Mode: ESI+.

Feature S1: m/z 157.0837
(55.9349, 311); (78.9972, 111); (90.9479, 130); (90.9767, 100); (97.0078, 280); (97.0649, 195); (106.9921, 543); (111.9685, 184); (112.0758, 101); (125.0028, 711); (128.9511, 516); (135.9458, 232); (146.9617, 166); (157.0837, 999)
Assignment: Tentative composition C6H14NaO3+. A better scan would help confirm this. Some main peaks are unassigned, so the spectrum may be mixed. RT 0.4 min.

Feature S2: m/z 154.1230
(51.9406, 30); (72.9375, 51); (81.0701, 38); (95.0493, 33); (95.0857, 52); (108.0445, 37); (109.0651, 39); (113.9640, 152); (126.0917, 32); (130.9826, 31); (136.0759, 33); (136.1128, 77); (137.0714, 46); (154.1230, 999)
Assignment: Composition C9H16NO+; not identified further. RT 0.3 min.

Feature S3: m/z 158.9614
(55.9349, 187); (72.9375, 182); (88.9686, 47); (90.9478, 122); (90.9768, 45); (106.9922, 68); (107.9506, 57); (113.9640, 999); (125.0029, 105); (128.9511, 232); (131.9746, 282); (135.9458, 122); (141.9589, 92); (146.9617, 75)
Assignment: Likely inorganic or metal-containing ion. RT 0.5 min.

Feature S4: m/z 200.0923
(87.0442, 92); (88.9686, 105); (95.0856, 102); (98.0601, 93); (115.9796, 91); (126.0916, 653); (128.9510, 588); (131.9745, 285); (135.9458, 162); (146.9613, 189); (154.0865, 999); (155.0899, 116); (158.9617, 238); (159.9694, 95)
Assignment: Likely formula C9H13NO4 ([M+H]+, ion C9H14NO4+). RT 0.6 min.
Ranked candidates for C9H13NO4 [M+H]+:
- 4-(2,6-dioxopiperidin-1-yl)butanoic acid, O=C(O)CCCN1C(=O)CCCC1=O 0.12
- none of these 0.88
Fragment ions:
- 87.0442 C4H7O2+
- 95.0856 C7H11+
- 98.0601 C5H8NO+
- 126.0916 C7H12NO+ (loss of C2H2O3)
- 154.0865 C8H12NO2+ (loss of CH2O2)

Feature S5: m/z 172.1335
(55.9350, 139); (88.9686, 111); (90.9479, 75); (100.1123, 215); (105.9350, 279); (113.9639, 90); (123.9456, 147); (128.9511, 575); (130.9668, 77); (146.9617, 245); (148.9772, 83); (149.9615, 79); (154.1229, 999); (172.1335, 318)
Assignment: Likely formula C9H17NO2 ([M+H]+, ion C9H18NO2+). RT 0.3 min.

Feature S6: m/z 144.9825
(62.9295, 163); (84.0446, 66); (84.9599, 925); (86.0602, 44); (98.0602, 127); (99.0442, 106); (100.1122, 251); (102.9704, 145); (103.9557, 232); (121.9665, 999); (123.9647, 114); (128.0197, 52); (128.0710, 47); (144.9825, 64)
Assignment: Likely inorganic or metal-containing ion. A better scan would help confirm this. RT 0.4 min.

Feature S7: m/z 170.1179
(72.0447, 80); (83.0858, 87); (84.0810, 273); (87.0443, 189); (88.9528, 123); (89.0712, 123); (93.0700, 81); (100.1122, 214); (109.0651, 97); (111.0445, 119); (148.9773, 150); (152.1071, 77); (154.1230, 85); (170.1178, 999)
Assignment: Likely formula C9H15NO2 ([M+H]+, ion C9H16NO2+). RT 0.3 min.
Fragment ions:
- 72.0447 C3H6NO+ (loss of C6H10O)
- 83.0858 C6H11+ (loss of C3H5NO2)
- 84.0810 C5H10N+ (loss of C4H6O2)
- 87.0443 C4H7O2+ (loss of C5H9N)
- 93.0700 C7H9+ (loss of C2H7NO2)
- 100.1122 C6H14N+ (loss of C3H2O2)
- 109.0651 C7H9O+ (loss of C2H7NO)
- 111.0445 C6H7O2+ (loss of C3H9N)
- 152.1071 C9H14NO+ (loss of H2O)
- 170.1178 precursor

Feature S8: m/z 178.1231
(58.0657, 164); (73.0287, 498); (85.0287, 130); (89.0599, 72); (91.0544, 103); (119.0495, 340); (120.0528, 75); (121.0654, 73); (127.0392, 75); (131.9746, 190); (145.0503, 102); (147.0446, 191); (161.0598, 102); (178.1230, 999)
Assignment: Neutral losses: C3H9N to 119.0495. Small ions: 121.0654 C8H9O+, 91.0544 C7H7+, 58.0657 C3H8N+. Often a marker: 91.0544 (benzyl or tropylium); isomers are possible. RT 0.3 min.

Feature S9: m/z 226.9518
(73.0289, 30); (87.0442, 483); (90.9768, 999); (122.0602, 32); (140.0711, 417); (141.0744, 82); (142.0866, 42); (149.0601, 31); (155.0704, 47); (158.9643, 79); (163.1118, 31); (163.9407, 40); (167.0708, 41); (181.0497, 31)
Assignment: Reads as salt cluster ion (C3HO4F3Na3+). RT 0.3 min.

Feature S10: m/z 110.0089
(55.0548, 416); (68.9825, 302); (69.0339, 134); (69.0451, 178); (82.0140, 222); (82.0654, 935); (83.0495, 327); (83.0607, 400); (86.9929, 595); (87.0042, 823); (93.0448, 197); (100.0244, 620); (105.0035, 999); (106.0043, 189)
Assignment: Reads as magnesium adduct ion (MgC3H4NO2+). RT 0.4 min.

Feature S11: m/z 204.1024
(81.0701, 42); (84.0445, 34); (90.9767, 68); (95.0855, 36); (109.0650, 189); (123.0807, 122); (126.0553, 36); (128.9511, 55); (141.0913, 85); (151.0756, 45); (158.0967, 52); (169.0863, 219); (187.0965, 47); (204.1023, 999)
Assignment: Tentative composition C12H14NO2+. A better scan would help confirm this. RT 0.5 min.
Fragment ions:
- 81.0701 C6H9+
- 84.0445 C4H6NO+
- 95.0855 C7H11+
- 109.0650 C7H9O+ (loss of C5H5NO)
- 123.0807 C8H11O+ (loss of C4H3NO)
- 126.0553 C6H8NO2+ (loss of C6H6)
- 151.0756 C9H11O2+ (loss of C3H3N)
- 158.0967 C11H12N+ (loss of CH2O2)
- 204.1023 precursor

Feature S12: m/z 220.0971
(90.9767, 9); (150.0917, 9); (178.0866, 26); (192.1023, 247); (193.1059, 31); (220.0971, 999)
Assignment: Tentative composition C12H14NO3+. RT 0.5 min.
Fragment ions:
- 178.0866 C10H12NO2+ (loss of C2H2O)
- 192.1023 C11H14NO2+ (loss of CO)
- 220.0971 precursor

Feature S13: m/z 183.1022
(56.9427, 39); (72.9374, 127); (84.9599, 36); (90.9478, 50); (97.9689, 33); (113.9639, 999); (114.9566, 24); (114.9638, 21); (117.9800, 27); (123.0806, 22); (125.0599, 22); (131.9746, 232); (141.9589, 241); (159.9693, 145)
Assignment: Likely inorganic or metal-containing ion. RT 0.4 min.

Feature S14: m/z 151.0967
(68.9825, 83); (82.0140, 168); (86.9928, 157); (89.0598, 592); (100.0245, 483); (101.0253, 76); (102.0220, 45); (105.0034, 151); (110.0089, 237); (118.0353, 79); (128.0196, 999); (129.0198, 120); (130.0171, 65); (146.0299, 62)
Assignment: Composition C6H15O4+; not identified further. Some main peaks are unassigned, so the spectrum may be mixed. RT 0.4 min.

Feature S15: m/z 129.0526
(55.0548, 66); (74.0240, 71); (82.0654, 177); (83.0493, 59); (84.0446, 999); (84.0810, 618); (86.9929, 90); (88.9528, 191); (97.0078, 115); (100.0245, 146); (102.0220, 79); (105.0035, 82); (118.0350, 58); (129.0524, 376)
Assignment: Small ions: 84.0446 C4H6NO+, 74.0240 C2H4NO2+. Often a marker: 84.0446 (glutamate or glutamine fragment); isomers are possible. RT 0.3 min.

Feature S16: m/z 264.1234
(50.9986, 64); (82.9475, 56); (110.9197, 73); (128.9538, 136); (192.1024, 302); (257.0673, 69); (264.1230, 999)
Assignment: Tentative composition C14H18NO4+. RT 0.4 min.

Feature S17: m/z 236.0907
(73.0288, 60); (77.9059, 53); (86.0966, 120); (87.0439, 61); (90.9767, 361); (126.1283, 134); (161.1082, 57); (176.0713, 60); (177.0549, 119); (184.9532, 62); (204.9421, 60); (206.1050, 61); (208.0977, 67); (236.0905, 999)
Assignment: Small ions: 87.0439 C4H7O2+, 86.0966 C5H12N+, 73.0288 C3H5O2+. Often a marker: 86.0966 (leucine or isoleucine immonium); isomers are possible. RT 0.5 min.

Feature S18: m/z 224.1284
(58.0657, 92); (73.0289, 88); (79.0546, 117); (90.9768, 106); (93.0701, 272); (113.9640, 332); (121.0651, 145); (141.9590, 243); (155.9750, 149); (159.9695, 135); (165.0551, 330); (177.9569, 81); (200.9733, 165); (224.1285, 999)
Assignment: Tentative composition C12H18NO3+. RT 0.3 min.

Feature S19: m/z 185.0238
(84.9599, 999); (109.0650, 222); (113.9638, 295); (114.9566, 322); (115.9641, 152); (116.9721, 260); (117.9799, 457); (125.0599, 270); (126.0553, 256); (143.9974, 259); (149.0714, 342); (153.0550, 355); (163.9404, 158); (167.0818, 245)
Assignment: No annotation. RT 0.5 min.

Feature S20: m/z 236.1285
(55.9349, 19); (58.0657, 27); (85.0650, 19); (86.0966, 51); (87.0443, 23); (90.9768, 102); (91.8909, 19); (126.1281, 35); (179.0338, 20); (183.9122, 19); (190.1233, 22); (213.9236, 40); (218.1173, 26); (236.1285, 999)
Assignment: Likely formula C13H17NO3 ([M+H]+, ion C13H18NO3+). RT 0.3 min.

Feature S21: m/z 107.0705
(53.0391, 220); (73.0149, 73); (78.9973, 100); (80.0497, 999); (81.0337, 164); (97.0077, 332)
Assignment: Likely formula C4H10O3 ([M+H]+, ion C4H11O3+). Some main peaks are unassigned, so the spectrum may be mixed. RT 0.3 min.

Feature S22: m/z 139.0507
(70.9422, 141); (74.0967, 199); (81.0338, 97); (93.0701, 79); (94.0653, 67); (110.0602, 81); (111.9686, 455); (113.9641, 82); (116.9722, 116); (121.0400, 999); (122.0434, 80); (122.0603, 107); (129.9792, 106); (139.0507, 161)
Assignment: Likely formula C6H6N2O2 ([M+H]+, ion C6H7N2O2+). RT 0.3 min.

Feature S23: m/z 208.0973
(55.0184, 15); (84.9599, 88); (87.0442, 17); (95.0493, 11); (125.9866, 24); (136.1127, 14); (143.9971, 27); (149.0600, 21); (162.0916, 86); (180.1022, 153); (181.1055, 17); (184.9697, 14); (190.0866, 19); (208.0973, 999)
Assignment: Composition C11H14NO3+; not identified further. A better scan would help confirm this. RT 0.6 min.
Fragment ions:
- 55.0184 C3H3O+
- 87.0442 C4H7O2+
- 95.0493 C6H7O+
- 136.1127 C9H14N+ (loss of C2O3)
- 149.0600 C9H9O2+ (loss of C2H5NO)
- 162.0916 C10H12NO+ (loss of CH2O2)
- 180.1022 C10H14NO2+ (loss of CO)
- 190.0866 C11H12NO2+ (loss of H2O)
- 208.0973 precursor

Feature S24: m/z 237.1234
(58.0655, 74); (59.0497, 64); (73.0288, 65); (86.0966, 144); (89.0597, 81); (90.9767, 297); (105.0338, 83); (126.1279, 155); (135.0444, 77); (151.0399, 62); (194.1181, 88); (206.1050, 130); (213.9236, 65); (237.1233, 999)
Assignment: Likely formula C12H16N2O3 ([M+H]+, ion C12H17N2O3+). A better scan would help confirm this. RT 0.5 min.
Fragment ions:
- 58.0655 C3H8N+
- 59.0497 C3H7O+
- 73.0288 C3H5O2+
- 86.0966 C5H12N+
- 105.0338 C7H5O+
- 135.0444 C8H7O2+
- 151.0399 C8H7O3+ (loss of C4H10N2)
- 194.1181 C11H16NO2+ (loss of HNCO)
- 206.1050 C11H14N2O2+•
- 237.1233 precursor

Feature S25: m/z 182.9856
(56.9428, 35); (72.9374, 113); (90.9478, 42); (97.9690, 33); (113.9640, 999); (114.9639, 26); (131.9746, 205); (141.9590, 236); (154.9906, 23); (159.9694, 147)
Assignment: Likely inorganic or metal-containing ion. RT 0.4 min.

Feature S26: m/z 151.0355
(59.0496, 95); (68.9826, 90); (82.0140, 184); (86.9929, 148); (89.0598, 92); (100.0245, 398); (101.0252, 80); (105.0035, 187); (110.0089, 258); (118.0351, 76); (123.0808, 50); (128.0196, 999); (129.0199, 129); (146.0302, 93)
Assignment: Reads as magnesium adduct ion (MgC5H7N2O2+). RT 0.6 min.

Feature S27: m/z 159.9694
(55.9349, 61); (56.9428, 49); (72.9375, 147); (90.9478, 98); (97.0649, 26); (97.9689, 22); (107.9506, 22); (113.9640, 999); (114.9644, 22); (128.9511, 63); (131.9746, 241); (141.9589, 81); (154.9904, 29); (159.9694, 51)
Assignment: Likely inorganic or metal-containing ion. RT 0.4 min.

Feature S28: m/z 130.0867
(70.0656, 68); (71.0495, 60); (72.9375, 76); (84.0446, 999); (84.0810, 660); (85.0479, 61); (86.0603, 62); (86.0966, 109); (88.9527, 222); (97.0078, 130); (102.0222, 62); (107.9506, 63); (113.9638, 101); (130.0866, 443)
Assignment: Likely formula C6H11NO2 ([M+H]+, ion C6H12NO2+). RT 0.3 min.
Fragment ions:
- 70.0656 C4H8N+ (loss of C2H4O2)
- 71.0495 C4H7O+ (loss of C2H5NO)
- 84.0446 C4H6NO+ (loss of C2H6O)
- 84.0810 C5H10N+ (loss of CH2O2)
- 86.0603 C4H8NO+ (loss of C2H4O)
- 86.0966 C5H12N+ (loss of CO2)
- 130.0866 precursor

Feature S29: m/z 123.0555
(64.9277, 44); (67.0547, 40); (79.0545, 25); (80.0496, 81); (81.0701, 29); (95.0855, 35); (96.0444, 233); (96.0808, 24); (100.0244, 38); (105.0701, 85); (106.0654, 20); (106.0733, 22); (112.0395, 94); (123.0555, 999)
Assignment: Likely formula C6H6N2O ([M+H]+, ion C6H7N2O+). RT 0.5 min.

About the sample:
Mass spectrometer: Q Exactive
Study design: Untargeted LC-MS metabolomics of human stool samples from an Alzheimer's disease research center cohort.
This injection: run type: pooled QC
Data set: U19 Stanford ADRC Samples
Tags: metabolomics, stool samples
